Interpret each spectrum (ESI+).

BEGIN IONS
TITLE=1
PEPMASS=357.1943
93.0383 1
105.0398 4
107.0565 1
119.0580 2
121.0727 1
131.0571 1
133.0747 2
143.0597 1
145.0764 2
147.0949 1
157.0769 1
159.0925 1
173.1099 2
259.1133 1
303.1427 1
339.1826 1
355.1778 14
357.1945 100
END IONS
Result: Candidate ion formulas, none certain: C17H30N2O4P+ (37% of fragment height). Top candidate: [M+H]+ of C17H29N2O4P. Retention 4.0 min.

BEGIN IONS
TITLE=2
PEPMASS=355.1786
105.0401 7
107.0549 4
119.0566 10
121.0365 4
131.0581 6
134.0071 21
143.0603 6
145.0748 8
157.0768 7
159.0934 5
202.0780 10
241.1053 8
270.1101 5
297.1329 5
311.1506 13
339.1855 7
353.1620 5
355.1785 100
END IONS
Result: No confident match or formula. Retention 4.1 min.

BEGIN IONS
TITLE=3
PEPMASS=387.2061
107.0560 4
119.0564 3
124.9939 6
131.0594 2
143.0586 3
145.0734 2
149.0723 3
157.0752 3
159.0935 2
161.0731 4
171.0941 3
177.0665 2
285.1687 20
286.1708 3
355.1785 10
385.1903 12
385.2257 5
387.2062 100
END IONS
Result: Neutral losses: CH4O to 355.1785. Retention 4.1 min.

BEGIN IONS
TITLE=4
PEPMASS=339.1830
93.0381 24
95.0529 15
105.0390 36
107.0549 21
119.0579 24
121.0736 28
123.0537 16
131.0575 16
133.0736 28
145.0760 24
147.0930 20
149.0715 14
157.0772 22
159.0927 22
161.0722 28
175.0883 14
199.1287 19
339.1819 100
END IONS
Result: No annotation. Retention 4.0 min.

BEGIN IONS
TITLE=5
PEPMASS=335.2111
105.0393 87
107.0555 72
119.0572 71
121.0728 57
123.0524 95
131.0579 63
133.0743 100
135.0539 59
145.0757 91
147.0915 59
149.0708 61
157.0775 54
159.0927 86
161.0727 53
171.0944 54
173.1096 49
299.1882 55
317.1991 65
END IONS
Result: Neutral losses: H2O to 317.1991. Retention 4.1 min.

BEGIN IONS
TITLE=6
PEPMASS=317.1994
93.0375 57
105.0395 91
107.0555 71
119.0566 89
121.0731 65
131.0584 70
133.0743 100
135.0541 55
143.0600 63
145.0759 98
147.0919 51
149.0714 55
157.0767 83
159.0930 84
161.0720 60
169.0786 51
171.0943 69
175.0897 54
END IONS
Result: No annotation. Retention 4.1 min.

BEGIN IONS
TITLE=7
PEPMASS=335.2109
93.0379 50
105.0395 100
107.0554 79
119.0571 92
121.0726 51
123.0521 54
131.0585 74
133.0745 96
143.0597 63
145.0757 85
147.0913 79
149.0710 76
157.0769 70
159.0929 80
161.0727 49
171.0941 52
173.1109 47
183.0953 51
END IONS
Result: No confident match or formula. Retention 4.1 min.

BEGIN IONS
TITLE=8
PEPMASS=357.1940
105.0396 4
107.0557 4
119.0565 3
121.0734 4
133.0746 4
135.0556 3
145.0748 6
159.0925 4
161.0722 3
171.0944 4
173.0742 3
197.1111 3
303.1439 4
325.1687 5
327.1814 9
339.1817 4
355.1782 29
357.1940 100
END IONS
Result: Neutral losses: H2O to 339.1817. Candidate ion formulas, none certain: C17H30N2O4P+ (42% of fragment height). Retention 4.0 min.

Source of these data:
Species: Sarcophyton glaucum
Acquired on: maXis
Genotype: clade D
Material: soft coral tissue, dried
Extract: dichloromethane-methanol (1:1)
Method: C18 reverse phase, ESI positive, maXis
Latitude and longitude as deposited: 7.54 N, 134.47 E
Dataset: Sarcophyton coral samples from Palau
Keywords: coral
Accession: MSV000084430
